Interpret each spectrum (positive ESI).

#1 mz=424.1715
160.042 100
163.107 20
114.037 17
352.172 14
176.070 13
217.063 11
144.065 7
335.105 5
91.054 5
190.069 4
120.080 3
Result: Fragments with one fitting formula: 163.107 C6H15N2O3+, 144.065 C6H10NO3+. Retention 3.1 min.

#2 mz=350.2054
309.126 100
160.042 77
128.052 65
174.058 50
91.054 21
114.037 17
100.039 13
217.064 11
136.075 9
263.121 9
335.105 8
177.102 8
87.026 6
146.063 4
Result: Fragments with one fitting formula: 136.075 C8H10NO+, 100.039 C4H6NO2+, 91.054 C7H7+. Possible markers: 91.054 (benzyl or tropylium). Retention 5.0 min.

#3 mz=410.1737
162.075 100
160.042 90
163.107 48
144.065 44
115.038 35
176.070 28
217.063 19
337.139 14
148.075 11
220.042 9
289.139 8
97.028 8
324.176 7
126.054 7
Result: Probably not a sample metabolite as such: magnesium adduct ion, MgC17H31O8Na+. Retention 1.3 min.

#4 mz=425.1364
160.042 100 C6H10NO2S+
217.064 24 C16H9O+
114.037 22 C5H8NS+
425.138 19 C19H25N2O7S+ precursor
91.054 17 C7H7+
202.032 9 C11H8NOS+
176.070 8 C10H10NO2+
171.058 4 C7H11N2OS+
Result: [M+H]+ of C19H24N2O7S; a weak lead is Furbucillin, CC(C)CC(OC(=O)c1ccco1)C(=O)NC1C(=O)N2C1SC(C)(C)C2C(=O)O or something close to it. A better scan would help confirm this. Retention 4.6 min.
Chance of each structure for C19H24N2O7S [M+H]+: Furbucillin, CC(C)CC(OC(=O)c1ccco1)C(=O)NC1C(=O)N2C1SC(C)(C)C2C(=O)O 0.64; none of these 0.36

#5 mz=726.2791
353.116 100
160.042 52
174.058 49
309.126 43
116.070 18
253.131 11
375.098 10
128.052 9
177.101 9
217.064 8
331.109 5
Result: Fragments with one fitting formula: 116.070 C5H10NO2+. Formula candidates: C38H45N3NaO8S+ 0.19. Retention 5.1 min.

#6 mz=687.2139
353.116 100
160.042 94 C6H10NO2S+
174.057 41 C7H12NO2S+
176.070 36 C10H10NO2+
309.126 36
357.087 13
335.105 12
128.052 11 C6H10NS+
217.064 9
263.121 8
177.102 7 C10H13N2O+
114.036 4 C5H8NS+
136.075 4 C8H10NO+
220.042 2
Result: [M+H]+ of C32H38N4O9S2; a weak lead is CC1(C)SC(C(NC(=O)Cc2ccccc2)C(=O)N2C(C(NC(=O)Cc3ccccc3)C(=O)O)SC(C)(C)C2C(=O)O)NC1C(=O)O or something close to it. Retention 5.2 min.
Chance of each structure for C32H38N4O9S2 [M+H]+: CC1(C)SC(C(NC(=O)Cc2ccccc2)C(=O)N2C(C(NC(=O)Cc3ccccc3)C(=O)O)SC(C)(C)C2C(=O)O)NC1C(=O)O 0.41; none of these 0.59

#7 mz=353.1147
160.042 100 C6H10NO2S+ from *C1NC(C(=O)O)C(C)(C)S1
309.126 93 C15H21N2O3S+ (CO2 lost)
128.052 90 C6H10NS+
174.057 62 C7H12NO2S+ (C9H9NO3 lost)
91.054 37 C7H7+ benzyl/tropylium
114.036 31 C5H8NS+
353.115 23 C16H21N2O5S+ precursor
100.039 21 C4H6NO2+
217.063 14 C8H13N2O3S+ (C8H8O2 lost)
136.075 12 C8H10NO+ from *NC(=O)Cc1ccccc1
263.120 9 C14H19N2OS+ (C2H2O4 lost)
335.105 9 C16H19N2O4S+ (H2O lost)
87.026 9 C4H7S+
177.102 9 C10H13N2O+ (C6H8O4S lost)
Result: [M+H]+ of C16H20N2O5S, probably Benzylpenicilloic acid, CC1(C)SC(C(NC(=O)Cc2ccccc2)C(=O)O)NC1C(=O)O. Class: Carboxylic acids and derivatives. Retention 1.5 min.
Chance of each structure for C16H20N2O5S [M+H]+: Benzylpenicilloic acid, CC1(C)SC(C(NC(=O)Cc2ccccc2)C(=O)O)NC1C(=O)O 0.70; CC1(C)C(C(=O)O)N2C(=O)C(NC(=O)Cc3ccccc3)C2[SH]1O 0.07; none of these 0.23

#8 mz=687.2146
335.105 100
160.042 30 C6H10NO2S+
353.115 26
174.057 12 C7H12NO2S+
309.126 10
128.052 4
Result: Tentative composition C32H39N4O9S2+. Another ion of the same compound would help confirm this. Retention 3.7 min.

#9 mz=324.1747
163.107 100 C6H15N2O3+ (C6H11NO4 lost)
162.076 38 C6H12NO4+ (C6H14N2O3 lost)
144.065 14 C6H10NO3+ (C6H16N2O4 lost)
160.042 13
102.054 11 C4H8NO2+
324.176 10 C12H26N3O7+ precursor
115.038 10 C5H7O3+
84.044 8 C4H6NO+
97.028 4 C5H5O2+
Result: Likely formula C12H25N3O7 ([M+H]+, ion C12H26N3O7+). Class: Organooxygen compounds. Retention 1.3 min.
Chance of each structure for C12H25N3O7 [M+H]+: 4-O-(6-Amino-6-deoxy-glucopyranosyl)-2-deoxy-streptamine, NCC1OC(OC2C(N)CC(N)C(O)C2O)C(O)C(O)C1O 0.27; Paromamine, NC1CC(N)C(OC2OC(CO)C(O)C(O)C2N)C(O)C1O 0.21; Tobramycin, fragment AB or degraded, NC1CC(N)C(OC2OC(CO)C(O)C(N)C2O)C(O)C1O 0.10; none of these 0.42

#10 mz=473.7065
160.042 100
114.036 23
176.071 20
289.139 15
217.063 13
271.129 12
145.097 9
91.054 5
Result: Fragments with one fitting formula: 145.097 C6H13N2O2+, 91.054 C7H7+. Retention 3.8 min.

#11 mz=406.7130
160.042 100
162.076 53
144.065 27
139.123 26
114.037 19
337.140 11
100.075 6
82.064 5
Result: Fragments with one fitting formula: 162.076 C6H12NO4+, 144.065 C6H10NO3+, 139.123 C8H15N2+, 100.075 C5H10NO+. Retention 3.1 min.

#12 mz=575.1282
416.094 100
575.130 60 C22H31N4O8S3+ precursor
241.031 54
160.042 52 C6H10NO2S+
217.064 50
151.983 43
176.070 36 C10H10NO2+
122.026 26 C3H8NO2S+
120.011 11 C3H6NO2S+
114.036 11 C5H8NS+
91.054 9 C7H7+
195.025 9
335.106 8
177.999 4
Result: [M+H]+ of C22H30N4O8S3; probably CC1(C)SC(C(NC(=O)Cc2ccccc2)C(=O)NC(CSSCC(N)C(=O)O)C(=O)O)NC1C(=O)O or a near isomer. Class: Carboxylic acids and derivatives. Retention 4.4 min.
Chance of each structure for C22H30N4O8S3 [M+H]+: CC1(C)SC(C(NC(=O)Cc2ccccc2)C(=O)NC(CSSCC(N)C(=O)O)C(=O)O)NC1C(=O)O 0.78; none of these 0.22

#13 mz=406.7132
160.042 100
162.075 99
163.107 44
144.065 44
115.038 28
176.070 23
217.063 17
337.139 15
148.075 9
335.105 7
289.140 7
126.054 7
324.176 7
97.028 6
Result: Fragments with one fitting formula: 163.107 C6H15N2O3+, 162.075 C6H12NO4+, 144.065 C6H10NO3+, 126.054 C6H8NO2+, 115.038 C5H7O3+, 97.028 C5H5O2+. Retention 1.2 min.

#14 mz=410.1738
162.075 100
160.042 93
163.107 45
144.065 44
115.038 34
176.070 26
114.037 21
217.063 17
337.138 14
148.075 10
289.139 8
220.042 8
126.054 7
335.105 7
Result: Probably not a sample metabolite as such: magnesium adduct ion, MgC17H31O8Na+. Retention 1.8 min.

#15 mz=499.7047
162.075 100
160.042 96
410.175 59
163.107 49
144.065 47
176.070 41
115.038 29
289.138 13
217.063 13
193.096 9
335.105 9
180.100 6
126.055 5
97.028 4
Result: Fragments with one fitting formula: 163.107 C6H15N2O3+, 144.065 C6H10NO3+, 126.055 C6H8NO2+, 115.038 C5H7O3+. Retention 1.8 min.

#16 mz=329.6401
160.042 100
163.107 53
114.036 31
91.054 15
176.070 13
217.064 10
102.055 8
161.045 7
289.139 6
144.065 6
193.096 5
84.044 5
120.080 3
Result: Fragments with one fitting formula: 102.055 C4H8NO2+, 91.054 C7H7+, 84.044 C4H6NO+. Possible markers: 91.054 (benzyl or tropylium). Retention 2.9 min.

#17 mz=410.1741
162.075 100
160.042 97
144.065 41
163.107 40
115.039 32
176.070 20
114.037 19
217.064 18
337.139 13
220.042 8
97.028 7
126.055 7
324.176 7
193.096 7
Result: Probably not a sample metabolite as such: magnesium adduct ion, MgC17H31O8Na+. Retention 3.0 min.

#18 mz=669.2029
160.042 100 C6H10NO2S+
176.070 66 C10H10NO2+
335.106 15
353.117 15
114.037 4 C5H8NS+
355.064 4
Result: Tentative composition C32H37N4O8S2+. Retention 5.2 min.
Chance of each structure for C16H18N2O4S [2M+H]+: Penicillin G, CC1(C)SC2C(NC(=O)Cc3ccccc3)C(=O)N2C1C(=O)O 0.30; none of these 0.70

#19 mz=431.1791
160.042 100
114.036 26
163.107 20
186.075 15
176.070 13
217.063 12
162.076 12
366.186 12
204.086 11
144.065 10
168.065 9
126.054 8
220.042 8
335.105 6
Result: Fragments with one fitting formula: 168.065 C8H10NO3+, 163.107 C6H15N2O3+, 144.065 C6H10NO3+, 126.054 C6H8NO2+. Retention 3.4 min.

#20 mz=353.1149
309.126 100 C15H21N2O3S+ (CO2 lost)
160.042 87 C6H10NO2S+ from *C1NC(C(=O)O)C(C)(C)S1
128.052 75 C6H10NS+
174.058 59 C7H12NO2S+ (C9H9NO3 lost)
91.054 30 C7H7+ benzyl/tropylium
114.037 26 C5H8NS+
353.116 26 C16H21N2O5S+ precursor
100.039 19 C4H6NO2+
310.129 18
217.063 13 C8H13N2O3S+ (C8H8O2 lost)
136.075 11 C8H10NO+ from *NC(=O)Cc1ccccc1
263.121 10 C14H19N2OS+ (C2H2O4 lost)
177.101 9 C10H13N2O+ (C6H8O4S lost)
87.026 9 C4H7S+
Result: [M+H]+ of C16H20N2O5S, probably Benzylpenicilloic acid, CC1(C)SC(C(NC(=O)Cc2ccccc2)C(=O)O)NC1C(=O)O. Retention 4.1 min.
Chance of each structure for C16H20N2O5S [M+H]+: Benzylpenicilloic acid, CC1(C)SC(C(NC(=O)Cc2ccccc2)C(=O)O)NC1C(=O)O 0.70; CC1(C)C(C(=O)O)N2C(=O)C(NC(=O)Cc3ccccc3)C2[SH]1O 0.07; none of these 0.23

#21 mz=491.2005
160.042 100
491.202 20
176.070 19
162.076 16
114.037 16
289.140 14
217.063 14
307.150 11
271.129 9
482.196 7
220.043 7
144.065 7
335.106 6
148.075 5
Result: Fragments with one fitting formula: 144.065 C6H10NO3+. Formula candidates: C25H35N2O4S2+ 0.12. Retention 1.6 min.

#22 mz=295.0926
295.093 100 C14H11N6O2+ precursor
176.056 71 C7H6N5O+ (C7H5NO lost)
120.044 41 C7H6NO+ (C7H5N5O lost)
81.044 4 C4H5N2+
Result: Composition C14H11N6O2+; not identified further. Class: Pteridines and derivatives. Retention 3.5 min.
Chance of each structure for C14H12N6O3 [M+H-H2O]+: Pteroic acid, Nc1nc(O)c2nc(CNc3ccc(C(=O)O)cc3)cnc2n1 0.30; none of these 0.70

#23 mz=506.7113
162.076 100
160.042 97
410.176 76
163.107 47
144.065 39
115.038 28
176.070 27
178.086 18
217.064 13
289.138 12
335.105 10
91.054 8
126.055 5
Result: Fragments with one fitting formula: 163.107 C6H15N2O3+, 144.065 C6H10NO3+, 115.038 C5H7O3+, 91.054 C7H7+. Retention 1.9 min.

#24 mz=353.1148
128.052 100 C6H10NS+
160.042 96 C6H10NO2S+ from *C1NC(C(=O)O)C(C)(C)S1
309.126 86 C15H21N2O3S+ (CO2 lost)
174.057 65 C7H12NO2S+ (C9H9NO3 lost)
91.054 41 C7H7+ benzyl/tropylium
114.036 31 C5H8NS+
353.116 23 C16H21N2O5S+ precursor
100.039 21 C4H6NO2+
136.075 13 C8H10NO+ from *NC(=O)Cc1ccccc1
217.064 12 C8H13N2O3S+ (C8H8O2 lost)
87.026 10 C4H7S+
177.101 9 C10H13N2O+ (C6H8O4S lost)
263.121 9 C14H19N2OS+ (C2H2O4 lost)
335.105 7 C16H19N2O4S+ (H2O lost)
Result: [M+H]+ of C16H20N2O5S, probably Benzylpenicilloic acid, CC1(C)SC(C(NC(=O)Cc2ccccc2)C(=O)O)NC1C(=O)O. Class: Carboxylic acids and derivatives. Retention 2.3 min.
Chance of each structure for C16H20N2O5S [M+H]+: Benzylpenicilloic acid, CC1(C)SC(C(NC(=O)Cc2ccccc2)C(=O)O)NC1C(=O)O 0.70; CC1(C)C(C(=O)O)N2C(=O)C(NC(=O)Cc3ccccc3)C2[SH]1O 0.07; none of these 0.23

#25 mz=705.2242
353.116 100
309.126 47
160.042 42 C6H10NO2S+
174.058 38 C7H12NO2S+
354.119 21
128.052 9 C6H10NS+
310.129 8
263.121 8 C14H19N2OS+
217.063 7
177.102 7 C10H13N2O+
136.075 4 C8H10NO+
335.106 4
161.045 3
175.061 3
Result: Tentative composition C32H41N4O10S2+. Class: Carboxylic acids and derivatives. Retention 4.9 min.

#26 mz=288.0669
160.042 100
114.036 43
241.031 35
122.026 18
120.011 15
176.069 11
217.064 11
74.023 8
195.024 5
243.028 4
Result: Fragments with one fitting formula: 74.023 C2H4NO2+. Formula candidates: C15H14NO3S+ 0.48. Retention 4.4 min.

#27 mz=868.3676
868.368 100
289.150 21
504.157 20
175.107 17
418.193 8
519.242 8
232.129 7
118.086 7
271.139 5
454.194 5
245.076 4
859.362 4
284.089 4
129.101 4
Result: Fragments with one fitting formula: 118.086 C5H12NO2+. Retention 5.7 min.

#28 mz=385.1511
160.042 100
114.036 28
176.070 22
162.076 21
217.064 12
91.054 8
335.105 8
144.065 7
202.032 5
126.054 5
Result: Fragments with one fitting formula: 144.065 C6H10NO3+, 91.054 C7H7+. Retention 5.5 min.

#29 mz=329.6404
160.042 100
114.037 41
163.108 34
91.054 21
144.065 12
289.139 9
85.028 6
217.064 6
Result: Fragments with one fitting formula: 91.054 C7H7+, 85.028 C4H5O2+. Possible markers: 91.054 (benzyl or tropylium). Retention 1.9 min.

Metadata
Sample origin: Mus musculus
MS platform: impact II
Preparation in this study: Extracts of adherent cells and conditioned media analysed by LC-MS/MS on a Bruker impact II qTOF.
Study design: Murine airway epithelial LA-4 cells and RAW264.7 macrophages were exposed to Burkholderia thailandensis at two multiplicities of infection and sampled at several times after exposure. Cell extracts and conditioned media were profiled by LC-MS/MS, alongside bacterial monocultures and unexposed cells.
Run details: time: 24 h post exposure; material: conditioned medium; treatment: exposed to B. thailandensis; strain: LA-4
Dataset: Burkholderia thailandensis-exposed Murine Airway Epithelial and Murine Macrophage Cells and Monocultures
